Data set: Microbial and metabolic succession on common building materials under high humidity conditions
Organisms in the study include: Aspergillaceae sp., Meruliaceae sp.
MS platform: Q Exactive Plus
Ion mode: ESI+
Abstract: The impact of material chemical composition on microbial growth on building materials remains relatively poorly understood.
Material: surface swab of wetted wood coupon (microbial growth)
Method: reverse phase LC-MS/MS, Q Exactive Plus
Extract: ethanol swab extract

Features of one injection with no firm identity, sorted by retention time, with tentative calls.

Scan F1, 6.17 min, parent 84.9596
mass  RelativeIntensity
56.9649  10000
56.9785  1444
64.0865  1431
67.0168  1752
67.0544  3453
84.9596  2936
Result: Losses from the precursor: CO to 56.9649.

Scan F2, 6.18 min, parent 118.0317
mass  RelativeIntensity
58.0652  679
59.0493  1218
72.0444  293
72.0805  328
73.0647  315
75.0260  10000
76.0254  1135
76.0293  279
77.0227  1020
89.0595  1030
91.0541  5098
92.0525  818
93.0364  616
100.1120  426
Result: Likely aluminium adduct ion: AlC2H7N2O2+.

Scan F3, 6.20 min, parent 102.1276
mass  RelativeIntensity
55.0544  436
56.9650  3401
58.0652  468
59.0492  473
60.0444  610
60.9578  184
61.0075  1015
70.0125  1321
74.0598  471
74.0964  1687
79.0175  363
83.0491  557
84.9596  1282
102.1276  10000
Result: The ion is C6H16N+.

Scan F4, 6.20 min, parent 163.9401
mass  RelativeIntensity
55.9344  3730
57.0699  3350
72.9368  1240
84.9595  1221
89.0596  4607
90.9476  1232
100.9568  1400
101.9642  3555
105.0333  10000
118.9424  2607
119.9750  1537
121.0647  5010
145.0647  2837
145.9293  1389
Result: Reads as inorganic or metal-containing ion.

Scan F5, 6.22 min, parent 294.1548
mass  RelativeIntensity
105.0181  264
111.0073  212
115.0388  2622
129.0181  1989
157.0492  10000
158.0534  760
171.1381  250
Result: [M+NH4]+ of C12H20O7, probably Triethyl citrate, CCOC(=O)CC(O)(CC(=O)OCC)C(=O)OCC. Likely class: Carboxylic acids and derivatives.
Peak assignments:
115.0388: C5H7O3+
129.0181: C5H5O4+
157.0492: C7H9O4+
Structure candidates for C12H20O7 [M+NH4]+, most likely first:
Triethyl citrate, CCOC(=O)CC(O)(CC(=O)OCC)C(=O)OCC 88%
not listed 12%

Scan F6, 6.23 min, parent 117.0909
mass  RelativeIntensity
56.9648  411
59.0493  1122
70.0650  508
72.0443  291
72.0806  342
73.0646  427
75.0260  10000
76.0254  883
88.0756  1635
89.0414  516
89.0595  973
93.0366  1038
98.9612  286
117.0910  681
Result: The ion is C6H13O2+. This scan alone may not settle the call. Some main peaks are unassigned, so the spectrum may be mixed.

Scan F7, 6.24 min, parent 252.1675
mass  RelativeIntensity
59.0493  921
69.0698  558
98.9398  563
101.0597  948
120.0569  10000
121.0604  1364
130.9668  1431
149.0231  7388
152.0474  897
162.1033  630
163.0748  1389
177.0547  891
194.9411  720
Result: Low-mass fragments fit 101.0597 C5H9O2+, 69.0698 C5H9+, 59.0493 C3H7O+.

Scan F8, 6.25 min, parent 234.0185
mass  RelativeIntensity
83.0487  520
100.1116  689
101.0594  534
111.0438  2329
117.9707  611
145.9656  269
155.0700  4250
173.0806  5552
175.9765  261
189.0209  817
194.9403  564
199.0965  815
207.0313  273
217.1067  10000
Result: Low-mass fragments fit 83.0487 C5H7O+.
